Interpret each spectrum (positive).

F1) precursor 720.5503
146.981 11
174.951 13
184.073 100 C5H15NO4P+
185.077 12
200.952 11
310.927 13
378.915 16
542.490 31
579.524 9
666.492 13
Result: Ion formula probably C39H79NO8P+. (p = 0.58). Eluted at 407 s.

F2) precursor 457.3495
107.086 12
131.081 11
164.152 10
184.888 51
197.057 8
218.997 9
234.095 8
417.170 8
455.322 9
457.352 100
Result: Small ions: 131.081 C5H11N2O2+, 107.086 C8H11+. Eluted at 408 s.

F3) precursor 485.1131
80.947 4
90.975 4
152.025 2
176.080 2
213.010 2
225.058 2 C11H13O3S+
228.043 2
369.197 2
437.943 3
485.112 100 precursor
Result: Ion formula probably C23H21F3N2NaO3S+. Another ion of the same compound would help confirm this. (p = 0.69). Eluted at 410 s.

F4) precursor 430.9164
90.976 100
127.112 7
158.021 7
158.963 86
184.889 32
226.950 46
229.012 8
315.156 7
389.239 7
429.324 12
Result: Probably not a sample metabolite as such: salt cluster ion, C6H6O12Na7+. (p = 0.84). Eluted at 411 s.

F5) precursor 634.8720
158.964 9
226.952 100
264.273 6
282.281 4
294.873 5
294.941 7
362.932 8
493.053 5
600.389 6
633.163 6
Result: Likely inorganic or metal-containing ion. A better scan would help confirm this. (p = 0.77). Eluted at 414 s.

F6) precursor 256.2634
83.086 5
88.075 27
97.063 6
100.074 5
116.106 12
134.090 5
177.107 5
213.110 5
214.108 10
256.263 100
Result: Ion formula probably C16H34NO+. Eluted at 415 s.

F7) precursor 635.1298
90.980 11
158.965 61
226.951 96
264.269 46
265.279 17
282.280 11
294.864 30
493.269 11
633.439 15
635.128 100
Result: Likely inorganic or metal-containing ion. A better scan would help confirm this. (p = 0.77). Eluted at 416 s.

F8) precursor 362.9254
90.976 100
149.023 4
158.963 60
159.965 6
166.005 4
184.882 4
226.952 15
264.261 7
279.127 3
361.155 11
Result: Likely inorganic or metal-containing ion. (p = 0.80). Eluted at 417 s.

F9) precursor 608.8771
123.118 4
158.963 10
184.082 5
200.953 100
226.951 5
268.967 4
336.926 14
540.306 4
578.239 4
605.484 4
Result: Likely inorganic or metal-containing ion. (p = 0.80). Eluted at 419 s.

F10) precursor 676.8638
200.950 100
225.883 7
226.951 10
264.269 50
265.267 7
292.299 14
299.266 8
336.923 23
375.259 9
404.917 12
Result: Likely inorganic or metal-containing ion. A better scan would help confirm this. (p = 0.78). Eluted at 420 s.

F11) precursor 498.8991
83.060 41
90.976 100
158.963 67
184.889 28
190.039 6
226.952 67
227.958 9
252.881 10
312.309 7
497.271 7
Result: Probably not a sample metabolite as such: salt cluster ion, C7H3O10F6Na6+. (p = 0.96). Eluted at 420 s.

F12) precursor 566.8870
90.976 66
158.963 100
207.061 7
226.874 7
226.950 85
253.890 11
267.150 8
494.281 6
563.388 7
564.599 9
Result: Likely inorganic or metal-containing ion. (p = 0.80). Eluted at 421 s.

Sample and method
Acquired on: maXis
Preparation in this study: Cultures frozen, freeze-thawed, extracted with methanol, dried and resuspended in 50% methanol with sulfadimethoxine. Thermo UltiMate UPLC, Kinetex polar C18, Bruker maXis HD Q-ToF, positive ESI MS/MS.
Method: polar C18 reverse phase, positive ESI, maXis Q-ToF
Run type: pooled QC
Project: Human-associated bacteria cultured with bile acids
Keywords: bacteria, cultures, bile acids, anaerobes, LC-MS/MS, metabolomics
